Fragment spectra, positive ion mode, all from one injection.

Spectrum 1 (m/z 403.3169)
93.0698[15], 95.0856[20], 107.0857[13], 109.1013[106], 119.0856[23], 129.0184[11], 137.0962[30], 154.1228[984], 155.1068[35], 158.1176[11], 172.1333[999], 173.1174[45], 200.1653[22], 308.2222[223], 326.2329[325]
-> Tentative composition C21H43N2O5+. Another ion of the same compound would help confirm this. Estimated probability 0.57. RT 474 s.
Peaks:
  326.2329 C18H32NO4+ loss of C3H11NO
  308.2222 C18H30NO3+ loss of C3H13NO2
  173.1174 C9H17O3+
  172.1333 C9H18NO2+
  154.1228 C9H16NO+
  109.1013 C8H13+

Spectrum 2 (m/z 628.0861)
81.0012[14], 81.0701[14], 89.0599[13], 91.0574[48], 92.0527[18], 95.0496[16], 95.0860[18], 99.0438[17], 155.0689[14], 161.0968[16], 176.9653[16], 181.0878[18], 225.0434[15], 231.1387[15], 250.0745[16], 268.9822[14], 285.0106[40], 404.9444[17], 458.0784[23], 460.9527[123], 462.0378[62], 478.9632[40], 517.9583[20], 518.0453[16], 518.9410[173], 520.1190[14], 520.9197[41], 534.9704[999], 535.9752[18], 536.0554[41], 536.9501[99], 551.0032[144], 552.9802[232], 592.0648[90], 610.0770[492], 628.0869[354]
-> Mass differences fit H2O to 610.0770. RT 545 s.

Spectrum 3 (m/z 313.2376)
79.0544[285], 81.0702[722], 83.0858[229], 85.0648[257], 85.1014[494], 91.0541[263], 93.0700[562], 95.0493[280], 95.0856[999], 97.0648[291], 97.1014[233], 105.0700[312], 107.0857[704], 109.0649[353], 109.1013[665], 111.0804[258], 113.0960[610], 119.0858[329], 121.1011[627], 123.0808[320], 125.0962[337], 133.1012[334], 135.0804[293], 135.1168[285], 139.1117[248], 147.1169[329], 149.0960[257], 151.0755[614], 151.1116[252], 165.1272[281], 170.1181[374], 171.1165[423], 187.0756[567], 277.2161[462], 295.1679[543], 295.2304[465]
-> Likely formula C18H32O4 ([M+H]+, ion C18H33O4+). Estimated probability 0.76. RT 554 s.
Peaks:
  277.2161 C18H29O2+ loss of 2 H2O
  171.1165 C13H15+ loss of C5H18O4
  165.1272 C11H17O+ loss of C7H16O3
  151.1116 C10H15O+ loss of C8H18O3
  151.0755 C9H11O2+ loss of C9H22O2
  149.0960 C10H13O+ loss of C8H20O3
  147.1169 C11H15+ loss of C7H18O4
  139.1117 C9H15O+ loss of C9H18O3
  135.1168 C10H15+ loss of C8H18O4
  135.0804 C9H11O+ loss of C9H22O3
  133.1012 C10H13+ loss of C8H20O4
  125.0962 C8H13O+ loss of C10H20O3
  123.0808 C8H11O+ loss of C10H22O3
  121.1011 C9H13+ loss of C9H20O4
  119.0858 C9H11+ loss of C9H22O4
  113.0960 C7H13O+
  111.0804 C7H11O+
  109.1013 C8H13+
  109.0649 C7H9O+
  107.0857 C8H11+
  105.0700 C8H9+
  97.1014 C7H13+
  97.0648 C6H9O+
  95.0856 C7H11+
  95.0493 C6H7O+
  93.0700 C7H9+
  91.0541 C7H7+
  85.1014 C6H13+
  85.0648 C5H9O+
  83.0858 C6H11+
  81.0702 C6H9+
  79.0544 C6H7+

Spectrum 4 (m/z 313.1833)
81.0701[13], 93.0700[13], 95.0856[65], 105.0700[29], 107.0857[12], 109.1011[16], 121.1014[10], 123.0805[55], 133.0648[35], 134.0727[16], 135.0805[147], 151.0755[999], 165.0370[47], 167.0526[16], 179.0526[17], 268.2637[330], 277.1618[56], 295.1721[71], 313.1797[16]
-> Tentative composition C17H29O3S+. Estimated probability 0.55. RT 568 s.
Peaks:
  295.1721 C17H27O2S+ loss of H2O
  277.1618 C17H25OS+ loss of 2 H2O
  165.0370 C9H9OS+ loss of C8H20O2
  151.0755 C9H11O2+ loss of C8H18OS
  135.0805 C9H11O+ loss of C8H18O2S
  123.0805 C8H11O+ loss of C9H18O2S
  95.0856 C7H11+

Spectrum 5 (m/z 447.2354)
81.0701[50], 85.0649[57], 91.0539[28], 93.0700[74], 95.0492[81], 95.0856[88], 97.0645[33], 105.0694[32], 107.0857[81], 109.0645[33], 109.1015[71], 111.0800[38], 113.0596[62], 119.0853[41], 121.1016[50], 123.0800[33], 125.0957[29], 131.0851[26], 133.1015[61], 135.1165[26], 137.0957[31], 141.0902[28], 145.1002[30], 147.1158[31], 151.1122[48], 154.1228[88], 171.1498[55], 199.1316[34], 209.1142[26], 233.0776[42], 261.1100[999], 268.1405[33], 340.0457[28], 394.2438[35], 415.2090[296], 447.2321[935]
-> Mass differences fit CH4O to 415.2090. By mass alone: 171.1498 C9H19N2O+, 154.1228 C9H16NO+, 133.1015 C10H13+, 113.0596 C6H9O2+, 109.1015 C8H13+, 107.0857 C8H11+, 95.0856 C7H11+, 95.0492 C6H7O+, 93.0700 C7H9+, 85.0649 C5H9O+. Formula candidates: C21H31N6O5+ (97% of fragment height). RT 616 s.

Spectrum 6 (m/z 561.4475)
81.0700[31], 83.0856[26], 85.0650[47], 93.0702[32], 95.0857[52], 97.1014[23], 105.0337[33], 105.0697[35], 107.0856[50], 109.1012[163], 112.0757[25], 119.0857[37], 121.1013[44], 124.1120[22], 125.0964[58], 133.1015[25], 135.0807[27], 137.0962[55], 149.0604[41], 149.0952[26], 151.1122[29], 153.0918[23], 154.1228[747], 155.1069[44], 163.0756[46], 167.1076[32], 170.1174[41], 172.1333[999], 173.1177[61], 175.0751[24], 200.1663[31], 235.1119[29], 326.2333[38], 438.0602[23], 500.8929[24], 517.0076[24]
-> Formula candidates: C30H61N2O7+ (94% of fragment height). If C30H61N2O7+: assigned ions: 173.1177 C9H17O3+, 172.1333 C9H18NO2+, 170.1174 C9H16NO2+, 163.0756 C10H11O2+, 155.1069 C9H15O2+, 154.1228 C9H16NO+, 149.0604 C9H9O2+, 137.0962 C9H13O+, 125.0964 C8H13O+, 121.1013 C9H13+, 109.1012 C8H13+, 107.0856 C8H11+, 95.0857 C7H11+, 85.0650 C5H9O+. RT 664 s.

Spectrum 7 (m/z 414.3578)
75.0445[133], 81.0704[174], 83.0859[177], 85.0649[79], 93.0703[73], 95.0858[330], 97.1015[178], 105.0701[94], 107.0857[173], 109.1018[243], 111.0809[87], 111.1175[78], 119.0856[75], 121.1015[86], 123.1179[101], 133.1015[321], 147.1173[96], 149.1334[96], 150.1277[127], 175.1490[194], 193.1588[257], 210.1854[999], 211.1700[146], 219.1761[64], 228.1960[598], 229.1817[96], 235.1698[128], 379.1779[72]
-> Tentative composition C24H48NO4+. Estimated probability 0.85. RT 677 s.
Peaks:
  228.1960 C13H26NO2+ loss of C11H22O2
  211.1700 C13H23O2+
  210.1854 C13H24NO+
  193.1588 C13H21O+
  175.1490 C13H19+
  150.1277 C10H16N+
  149.1334 C11H17+
  147.1173 C11H15+
  133.1015 C10H13+
  123.1179 C9H15+
  121.1015 C9H13+
  119.0856 C9H11+
  111.1175 C8H15+
  111.0809 C7H11O+
  109.1018 C8H13+
  107.0857 C8H11+
  105.0701 C8H9+
  97.1015 C7H13+
  95.0858 C7H11+
  93.0703 C7H9+
  85.0649 C5H9O+
  83.0859 C6H11+
  81.0704 C6H9+
  75.0445 C3H7O2+

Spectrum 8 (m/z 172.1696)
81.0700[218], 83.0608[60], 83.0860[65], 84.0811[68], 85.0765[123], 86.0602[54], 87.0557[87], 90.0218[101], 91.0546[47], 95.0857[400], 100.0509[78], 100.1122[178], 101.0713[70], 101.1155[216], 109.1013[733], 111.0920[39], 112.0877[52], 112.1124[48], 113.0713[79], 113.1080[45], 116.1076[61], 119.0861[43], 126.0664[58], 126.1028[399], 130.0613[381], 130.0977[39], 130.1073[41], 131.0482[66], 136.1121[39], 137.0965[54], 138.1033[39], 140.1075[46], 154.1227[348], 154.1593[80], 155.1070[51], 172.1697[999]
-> Likely formula C10H21NO ([M+H]+, ion C10H22NO+). RT 722 s.

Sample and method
Source given for the study: environmental samples
Acquired on: Q Exactive
Study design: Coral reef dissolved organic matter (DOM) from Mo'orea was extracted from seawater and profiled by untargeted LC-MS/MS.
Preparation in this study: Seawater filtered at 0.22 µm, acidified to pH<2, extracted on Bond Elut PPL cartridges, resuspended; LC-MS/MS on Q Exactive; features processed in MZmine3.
Method: Q Exactive LC-MS/MS, PPL extract
Material: seawater DOM (PPL extract)
Setting: coral reef, Mo'orea
Project: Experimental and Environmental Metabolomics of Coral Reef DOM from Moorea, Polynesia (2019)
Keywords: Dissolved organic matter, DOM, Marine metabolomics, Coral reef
